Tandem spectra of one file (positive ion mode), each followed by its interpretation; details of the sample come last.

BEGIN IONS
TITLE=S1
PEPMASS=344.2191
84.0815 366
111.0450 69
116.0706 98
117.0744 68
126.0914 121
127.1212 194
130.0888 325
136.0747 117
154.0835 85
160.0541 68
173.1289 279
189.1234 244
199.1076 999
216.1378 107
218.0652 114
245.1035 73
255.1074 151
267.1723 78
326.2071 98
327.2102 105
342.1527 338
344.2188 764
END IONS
Low-mass fragments fit 116.0706 C5H10NO2+, 111.0450 C6H7O2+, 84.0815 C5H10N+. Elutes at 35 s.

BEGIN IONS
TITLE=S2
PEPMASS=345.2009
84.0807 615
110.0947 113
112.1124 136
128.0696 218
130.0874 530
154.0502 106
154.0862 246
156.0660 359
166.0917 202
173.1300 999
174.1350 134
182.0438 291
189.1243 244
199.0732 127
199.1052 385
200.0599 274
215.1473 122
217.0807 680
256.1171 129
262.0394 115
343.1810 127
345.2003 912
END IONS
Low-mass fragments fit 130.0874 C6H12NO2+, 112.1124 C7H14N+, 84.0807 C5H10N+. Elutes at 43 s.

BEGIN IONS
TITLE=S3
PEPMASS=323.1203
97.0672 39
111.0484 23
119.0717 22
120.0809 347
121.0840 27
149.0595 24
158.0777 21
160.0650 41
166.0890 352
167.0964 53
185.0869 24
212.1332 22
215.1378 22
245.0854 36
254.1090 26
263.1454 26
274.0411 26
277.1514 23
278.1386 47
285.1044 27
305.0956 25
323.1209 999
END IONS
Low-mass fragments fit 120.0809 C8H10N+, 119.0717 C5H11O3+. Elutes at 45 s.

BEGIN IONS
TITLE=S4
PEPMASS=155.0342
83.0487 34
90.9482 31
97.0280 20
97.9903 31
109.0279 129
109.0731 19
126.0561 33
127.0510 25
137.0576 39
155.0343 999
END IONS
Ion formula probably C7H7O4+. (p = 0.74). Elutes at 45 s.
Peaks: 155.0343 C7H7O4+ (precursor) | 109.0279 C6H5O2+ | 97.0280 C5H5O2+ | 83.0487 C5H7O+

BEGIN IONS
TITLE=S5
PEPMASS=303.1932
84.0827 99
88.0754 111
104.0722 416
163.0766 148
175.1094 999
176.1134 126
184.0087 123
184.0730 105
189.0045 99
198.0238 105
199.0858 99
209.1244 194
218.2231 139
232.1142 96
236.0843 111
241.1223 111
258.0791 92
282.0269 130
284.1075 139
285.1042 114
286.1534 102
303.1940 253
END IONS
Low-mass fragments fit 88.0754 C4H10NO+. Elutes at 63 s.

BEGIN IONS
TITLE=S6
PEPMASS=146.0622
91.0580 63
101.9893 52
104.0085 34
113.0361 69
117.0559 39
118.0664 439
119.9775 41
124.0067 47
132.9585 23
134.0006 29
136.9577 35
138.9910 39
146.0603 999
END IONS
Low-mass fragments fit 118.0664 C8H8N+. Elutes at 87 s.

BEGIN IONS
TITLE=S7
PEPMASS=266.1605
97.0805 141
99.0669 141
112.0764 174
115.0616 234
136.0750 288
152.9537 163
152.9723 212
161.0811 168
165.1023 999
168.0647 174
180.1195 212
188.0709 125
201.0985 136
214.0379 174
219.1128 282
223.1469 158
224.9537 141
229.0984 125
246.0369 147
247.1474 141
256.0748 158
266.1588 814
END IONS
Not annotated. Elutes at 93 s.

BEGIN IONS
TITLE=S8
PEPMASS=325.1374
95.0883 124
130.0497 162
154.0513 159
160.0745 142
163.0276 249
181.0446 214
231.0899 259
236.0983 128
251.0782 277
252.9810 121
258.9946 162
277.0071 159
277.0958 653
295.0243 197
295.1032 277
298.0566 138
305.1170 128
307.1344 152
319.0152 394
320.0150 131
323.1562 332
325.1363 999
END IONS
Low-mass fragments fit 154.0513 C7H8NO3+, 130.0497 C5H8NO3+. Elutes at 106 s.

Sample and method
Organism or sample type: Homo sapiens
Acquired on: maXis
Study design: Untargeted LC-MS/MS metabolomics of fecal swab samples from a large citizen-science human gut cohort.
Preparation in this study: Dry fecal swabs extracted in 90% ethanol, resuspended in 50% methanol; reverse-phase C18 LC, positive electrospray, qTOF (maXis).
Sample: material: feces; clinical group: unhealthy (not otherwise specified); extract: 90% ethanol, resuspended in 50% methanol
Study: AmericanGut3K dataset
Keywords: Fecal
Repository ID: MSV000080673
